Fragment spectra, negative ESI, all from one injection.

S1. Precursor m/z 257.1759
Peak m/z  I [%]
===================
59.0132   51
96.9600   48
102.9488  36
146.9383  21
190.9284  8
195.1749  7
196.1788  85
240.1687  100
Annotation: Ion formula C14H25O4-; adduct and structure open. Some main peaks are unassigned, so the spectrum may be mixed.

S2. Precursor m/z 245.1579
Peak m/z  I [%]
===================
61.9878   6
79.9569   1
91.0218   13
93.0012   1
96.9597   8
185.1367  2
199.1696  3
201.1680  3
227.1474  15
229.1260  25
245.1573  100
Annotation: Formula candidates: C13H25O2S- (65% of fragment height). Assuming C13H25O2S-: assigned ions: 229.1260 C12H21O2S-, 227.1474 C13H23OS-, 201.1680 C12H25S-, 199.1696 C12H23O2-, 185.1367 C11H21S-, 93.0012 C2H5O2S-, 91.0218 C3H7OS-. Precursor loses H2O to 227.1474, CO2 to 201.1680.

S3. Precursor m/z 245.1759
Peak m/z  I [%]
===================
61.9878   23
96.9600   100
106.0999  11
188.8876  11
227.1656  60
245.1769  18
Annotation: Ion formula C13H25O4-; adduct and structure open. Some main peaks are unassigned, so the spectrum may be mixed.
